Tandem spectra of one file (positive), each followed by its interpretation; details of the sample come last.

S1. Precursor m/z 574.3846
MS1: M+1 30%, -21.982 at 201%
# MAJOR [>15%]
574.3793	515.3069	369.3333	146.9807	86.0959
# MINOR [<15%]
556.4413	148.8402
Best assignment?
Ion C28H58NNaO7P+, likely [M+Na]+ of C28H58NO7P; structure open. Class: Glycerophospholipids. It comes off at 414 s. Collision energy 27.
Structure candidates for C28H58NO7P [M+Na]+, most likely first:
- CC(C)CCCCCCCCCCCCCC(C)CC(=O)OCC(O)COP(=O)([O-])OCC[N+](C)(C)C 25%
- CCCCCCCCCCCCCCCCOC(C)(C)C(COP(=O)([O-])OCC[N+](C)(C)C)OC(C)=O 8%
- none of these 67%
Peak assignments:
- m/z 574.3793 precursor
- m/z 515.3069 C25H49NaO7P+ loss of C3H9N
- m/z 369.3333 C23H45O3+
- m/z 146.9807 C2H5NaO4P+
- m/z 86.0959 C5H12N+

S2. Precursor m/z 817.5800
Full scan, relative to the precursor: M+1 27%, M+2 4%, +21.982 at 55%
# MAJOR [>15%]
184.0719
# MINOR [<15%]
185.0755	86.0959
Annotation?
Probably PC 36:3;O2, C44H82NO10P, as [M+H]+. What was isolated is the M+1 isotope of that ion. It comes off at 415 s. Collision energy 27.

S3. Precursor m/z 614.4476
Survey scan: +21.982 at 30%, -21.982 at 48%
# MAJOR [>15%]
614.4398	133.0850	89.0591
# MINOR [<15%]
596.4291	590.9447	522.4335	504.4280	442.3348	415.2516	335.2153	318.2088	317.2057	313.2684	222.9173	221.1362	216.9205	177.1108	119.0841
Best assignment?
Fragments with one fitting formula: 133.0850 C6H13O3+, 89.0591 C4H9O2+. No formula scored well. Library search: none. It comes off at 414 s. Collision energy 27.

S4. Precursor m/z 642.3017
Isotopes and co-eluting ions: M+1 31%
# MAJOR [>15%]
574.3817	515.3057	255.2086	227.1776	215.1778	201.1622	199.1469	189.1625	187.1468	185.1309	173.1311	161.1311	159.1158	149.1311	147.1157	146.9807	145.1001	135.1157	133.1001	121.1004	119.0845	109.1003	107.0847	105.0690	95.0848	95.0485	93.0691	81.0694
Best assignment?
Fragments with one fitting formula: 173.1311 C13H17+, 161.1311 C12H17+, 159.1158 C12H15+, 149.1311 C11H17+, 147.1157 C11H15+, 145.1001 C11H13+, 135.1157 C10H15+, 133.1001 C10H13+, 121.1004 C9H13+, 119.0845 C9H11+, 109.1003 C8H13+, 107.0847 C8H11+, 105.0690 C8H9+, 95.0848 C7H11+, 95.0485 C6H7O+, 93.0691 C7H9+, 81.0694 C6H9+. No formula scored well. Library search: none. It comes off at 412 s. Collision energy 27.

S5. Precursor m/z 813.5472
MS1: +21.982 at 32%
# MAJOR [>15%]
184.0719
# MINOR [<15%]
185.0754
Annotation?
Composition C44H79NO10P+; not identified further. Class: Glycerophospholipids. What was isolated is the M+1 isotope of that ion. It comes off at 415 s. Collision energy 27.

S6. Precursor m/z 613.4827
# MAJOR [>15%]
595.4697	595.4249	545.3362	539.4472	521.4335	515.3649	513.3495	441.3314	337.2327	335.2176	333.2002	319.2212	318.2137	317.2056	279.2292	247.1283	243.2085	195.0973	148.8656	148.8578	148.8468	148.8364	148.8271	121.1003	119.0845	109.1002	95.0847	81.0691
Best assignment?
Tentative composition C39H65O5+. The call may need more than this one scan. The spectrum may be mixed. It comes off at 416 s. Collision energy 27.

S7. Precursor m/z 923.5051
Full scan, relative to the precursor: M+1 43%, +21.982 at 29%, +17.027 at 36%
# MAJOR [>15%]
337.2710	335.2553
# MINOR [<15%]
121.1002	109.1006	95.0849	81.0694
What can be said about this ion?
Ion C45H81O15P2+, likely [M+H]+ of C45H80O15P2; structure open. Class: Glycerophospholipids. It comes off at 416 s. Collision energy 27.
Structure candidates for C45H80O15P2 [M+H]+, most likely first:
- CCC=CC=CC=CCCCCCCCCCC(=O)OCC(O)COP(=O)(O)OCC(O)COP(=O)(O)OCC(O)COC(=O)CCCCCCCCC=CC=CCCCCC 30%
- none of these 70%
Peak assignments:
- m/z 337.2710 C21H37O3+
- m/z 335.2553 C21H35O3+
- m/z 121.1002 C9H13+
- m/z 109.1006 C8H13+
- m/z 95.0849 C7H11+
- m/z 81.0694 C6H9+

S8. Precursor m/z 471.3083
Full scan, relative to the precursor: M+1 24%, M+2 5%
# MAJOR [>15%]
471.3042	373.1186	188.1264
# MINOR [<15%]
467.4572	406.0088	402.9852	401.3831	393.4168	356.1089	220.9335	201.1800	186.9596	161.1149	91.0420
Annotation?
Composition C24H48KO6+; not identified further. This ion alone may not settle the call. Some main peaks are unassigned, so the spectrum may be mixed. It comes off at 417 s. Collision energy 27.

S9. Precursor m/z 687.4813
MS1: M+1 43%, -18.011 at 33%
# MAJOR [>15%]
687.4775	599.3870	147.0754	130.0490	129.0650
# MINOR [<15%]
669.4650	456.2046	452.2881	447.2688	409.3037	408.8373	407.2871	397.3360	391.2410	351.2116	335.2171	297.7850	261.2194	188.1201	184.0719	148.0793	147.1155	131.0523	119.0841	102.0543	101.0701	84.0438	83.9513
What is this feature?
Precursor loses H2O to 669.4650. Fragments with one fitting formula: 147.1155 C11H15+, 147.0754 C5H11N2O3+, 130.0490 C5H8NO3+, 129.0650 C5H9N2O2+, 102.0543 C4H8NO2+, 101.0701 C4H9N2O+, 84.0438 C4H6NO+. No formula scored well. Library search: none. It comes off at 412 s. Collision energy 27.

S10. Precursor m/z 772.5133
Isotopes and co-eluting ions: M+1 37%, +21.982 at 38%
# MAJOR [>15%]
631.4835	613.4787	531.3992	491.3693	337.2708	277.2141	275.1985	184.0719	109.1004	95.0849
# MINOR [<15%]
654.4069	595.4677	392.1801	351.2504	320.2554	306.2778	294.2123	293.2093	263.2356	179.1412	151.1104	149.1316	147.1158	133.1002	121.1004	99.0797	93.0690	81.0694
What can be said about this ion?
Probably PE 36:4;O2, C41H74NO10P, as [M+H]+. It comes off at 415 s. Collision energy 27.
Peak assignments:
- m/z 654.4069 C35H61NO8P+ loss of C6H14O2
- m/z 631.4835 C39H68O4P+ loss of C2H7NO6
- m/z 531.3992 C33H55O5+
- m/z 491.3693 C30H51O5+
- m/z 392.1801 C17H31NO7P+
- m/z 351.2504 C21H35O4+
- m/z 337.2708 C21H37O3+
- m/z 320.2554 C20H34NO2+
- m/z 306.2778 C20H36NO+
- m/z 293.2093 C18H29O3+
- m/z 277.2141 C18H29O2+
- m/z 275.1985 C18H27O2+
- m/z 263.2356 C18H31O+
- m/z 184.0719 C5H15NO4P+
- m/z 179.1412 C12H19O+
- m/z 151.1104 C10H15O+
- m/z 149.1316 C11H17+
- m/z 147.1158 C11H15+
- m/z 133.1002 C10H13+
- m/z 121.1004 C9H13+
- m/z 109.1004 C8H13+
- m/z 99.0797 C6H11O+
- m/z 95.0849 C7H11+
- m/z 93.0690 C7H9+
- m/z 81.0694 C6H9+

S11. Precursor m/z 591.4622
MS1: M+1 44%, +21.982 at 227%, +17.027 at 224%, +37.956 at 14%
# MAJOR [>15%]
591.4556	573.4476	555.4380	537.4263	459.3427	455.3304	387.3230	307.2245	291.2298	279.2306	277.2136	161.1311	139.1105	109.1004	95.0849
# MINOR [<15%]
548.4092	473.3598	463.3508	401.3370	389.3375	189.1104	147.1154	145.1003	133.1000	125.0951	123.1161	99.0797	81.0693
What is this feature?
Tentative composition C36H63O6+. It comes off at 413 s. Collision energy 27.
Peak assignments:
- m/z 591.4556 precursor
- m/z 573.4476 C36H61O5+ loss of H2O
- m/z 555.4380 C36H59O4+ loss of 2 H2O
- m/z 537.4263 C36H57O3+ loss of 3 H2O
- m/z 473.3598 C30H49O4+ loss of C6H14O2
- m/z 459.3427 C29H47O4+ loss of C7H16O2
- m/z 389.3375 C26H45O2+
- m/z 387.3230 C26H43O2+
- m/z 307.2245 C19H31O3+
- m/z 291.2298 C19H31O2+
- m/z 279.2306 C18H31O2+
- m/z 277.2136 C18H29O2+
- m/z 189.1104 C9H17O4+
- m/z 161.1311 C12H17+
- m/z 147.1154 C11H15+
- m/z 145.1003 C11H13+
- m/z 139.1105 C9H15O+
- m/z 133.1000 C10H13+
- m/z 125.0951 C8H13O+
- m/z 123.1161 C9H15+
- m/z 109.1004 C8H13+
- m/z 99.0797 C6H11O+
- m/z 95.0849 C7H11+
- m/z 81.0693 C6H9+

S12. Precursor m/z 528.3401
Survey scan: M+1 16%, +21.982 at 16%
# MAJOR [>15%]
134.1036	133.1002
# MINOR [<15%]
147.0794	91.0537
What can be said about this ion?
Tentative composition C32H47O6+. What was isolated is the M+1 isotope of that ion. It comes off at 415 s. Collision energy 27.

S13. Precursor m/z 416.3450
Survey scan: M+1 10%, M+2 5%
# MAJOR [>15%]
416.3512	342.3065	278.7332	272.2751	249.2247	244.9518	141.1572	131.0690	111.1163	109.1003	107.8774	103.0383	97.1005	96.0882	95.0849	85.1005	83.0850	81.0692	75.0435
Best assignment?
Ion C24H47O5+, likely [M+H]+ of C24H46O5; structure open. What was isolated is the M+1 isotope of that ion. It comes off at 414 s. Collision energy 27.

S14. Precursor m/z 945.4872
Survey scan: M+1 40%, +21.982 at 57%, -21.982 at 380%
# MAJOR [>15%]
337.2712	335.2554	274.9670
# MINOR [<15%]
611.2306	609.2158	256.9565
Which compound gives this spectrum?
Tentatively CCC=CCC=CCC=CCCCCCCCC(=O)OCC(O)COP(=O)(O)OCC(O)COP(=O)(O)OCC(O)COC(=O)CCCCCCCC=CCC=CCCCCC or a related isomer (C45H80O15P2, [M+Na]+). Class: Glycerophospholipids. This ion alone may not settle the call. It comes off at 415 s. Collision energy 27.
Peak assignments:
- m/z 609.2158 C24H44NaO12P2+
- m/z 337.2712 C21H37O3+
- m/z 335.2554 C21H35O3+
- m/z 274.9670 C3H10NaO9P2+
- m/z 256.9565 C3H8NaO8P2+

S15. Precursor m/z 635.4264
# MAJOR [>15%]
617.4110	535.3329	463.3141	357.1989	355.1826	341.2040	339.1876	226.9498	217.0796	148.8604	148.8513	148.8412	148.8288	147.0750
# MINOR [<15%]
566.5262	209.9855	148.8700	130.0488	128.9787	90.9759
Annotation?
Precursor loses H2O to 617.4110. Fragments with one fitting formula: 147.0750 C5H11N2O3+, 130.0488 C5H8NO3+. No formula scored well. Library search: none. The spectrum may be mixed. It comes off at 418 s. Collision energy 27.

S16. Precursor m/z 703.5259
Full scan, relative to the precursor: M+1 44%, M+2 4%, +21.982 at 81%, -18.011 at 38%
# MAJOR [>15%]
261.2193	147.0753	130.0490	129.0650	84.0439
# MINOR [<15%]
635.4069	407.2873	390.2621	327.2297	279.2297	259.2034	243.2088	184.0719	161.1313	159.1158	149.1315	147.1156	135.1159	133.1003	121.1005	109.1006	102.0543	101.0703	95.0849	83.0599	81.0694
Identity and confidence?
Tentative composition C41H71N2O7+. This ion alone may not settle the call. It comes off at 413 s. Collision energy 27.
Peak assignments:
- m/z 407.2873 C23H39N2O4+
- m/z 390.2621 C23H36NO4+
- m/z 327.2297 C22H31O2+
- m/z 279.2297 C18H31O2+
- m/z 261.2193 C18H29O+
- m/z 259.2034 C18H27O+
- m/z 243.2088 C18H27+
- m/z 161.1313 C12H17+
- m/z 159.1158 C12H15+
- m/z 149.1315 C11H17+
- m/z 147.1156 C11H15+
- m/z 147.0753 C5H11N2O3+
- m/z 135.1159 C10H15+
- m/z 133.1003 C10H13+
- m/z 130.0490 C5H8NO3+
- m/z 129.0650 C5H9N2O2+
- m/z 121.1005 C9H13+
- m/z 109.1006 C8H13+
- m/z 102.0543 C4H8NO2+
- m/z 101.0703 C4H9N2O+
- m/z 95.0849 C7H11+
- m/z 84.0439 C4H6NO+
- m/z 83.0599 C4H7N2+
- m/z 81.0694 C6H9+

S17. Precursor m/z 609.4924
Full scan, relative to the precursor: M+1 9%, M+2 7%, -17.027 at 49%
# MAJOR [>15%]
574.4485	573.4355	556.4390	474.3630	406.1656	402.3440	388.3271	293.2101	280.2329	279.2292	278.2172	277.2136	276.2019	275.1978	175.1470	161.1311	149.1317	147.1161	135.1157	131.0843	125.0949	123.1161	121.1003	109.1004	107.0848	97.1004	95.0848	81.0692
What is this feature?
Fragments with one fitting formula: 161.1311 C12H17+, 149.1317 C11H17+, 147.1161 C11H15+, 135.1157 C10H15+, 131.0843 C10H11+, 123.1161 C9H15+, 121.1003 C9H13+, 109.1004 C8H13+, 107.0848 C8H11+, 97.1004 C7H13+, 95.0848 C7H11+, 81.0692 C6H9+. No formula scored well. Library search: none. It comes off at 417 s. Collision energy 27.

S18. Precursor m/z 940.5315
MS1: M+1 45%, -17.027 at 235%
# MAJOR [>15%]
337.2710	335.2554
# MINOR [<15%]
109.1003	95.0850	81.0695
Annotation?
Tentative composition C45H84NO15P2+. This ion alone may not settle the call. It comes off at 412 s. Collision energy 27.
Peak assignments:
- m/z 337.2710 C21H37O3+
- m/z 335.2554 C21H35O3+
- m/z 109.1003 C8H13+
- m/z 95.0850 C7H11+
- m/z 81.0695 C6H9+

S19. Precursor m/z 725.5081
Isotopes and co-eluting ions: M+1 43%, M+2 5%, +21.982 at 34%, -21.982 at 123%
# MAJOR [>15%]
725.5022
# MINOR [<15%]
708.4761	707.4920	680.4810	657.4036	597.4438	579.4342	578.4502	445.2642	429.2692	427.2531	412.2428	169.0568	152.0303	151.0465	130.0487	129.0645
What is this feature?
Ion C41H70N2NaO7+, likely [M+Na]+ of C41H70N2O7; structure open. This scan alone may not settle the call. It comes off at 413 s. Collision energy 27.
Peak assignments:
- m/z 725.5022 precursor
- m/z 708.4761 C41H67NNaO7+ loss of NH3
- m/z 707.4920 C41H68N2NaO6+ loss of H2O
- m/z 680.4810 C40H67NNaO6+ loss of CH3NO
- m/z 578.4502 C36H61NNaO3+ loss of C5H9NO4
- m/z 445.2642 C23H38N2NaO5+
- m/z 429.2692 C23H38N2NaO4+
- m/z 427.2531 C23H36N2NaO4+
- m/z 412.2428 C23H35NNaO4+
- m/z 169.0568 C5H10N2NaO3+
- m/z 152.0303 C5H7NNaO3+
- m/z 151.0465 C5H8N2NaO2+
- m/z 130.0487 C5H8NO3+
- m/z 129.0645 C5H9N2O2+

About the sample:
Organism: Helicoverpa armigera
Instrument: Thermo Fusion Tribrid Orbitrap
Study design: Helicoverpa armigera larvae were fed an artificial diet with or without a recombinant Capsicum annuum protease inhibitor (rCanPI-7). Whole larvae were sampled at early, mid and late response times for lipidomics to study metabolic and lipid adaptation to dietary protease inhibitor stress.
Time: late response (48 h)
Treatment: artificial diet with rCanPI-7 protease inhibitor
Medium: artificial diet
Method: positive mode
Material: whole larvae
Dataset: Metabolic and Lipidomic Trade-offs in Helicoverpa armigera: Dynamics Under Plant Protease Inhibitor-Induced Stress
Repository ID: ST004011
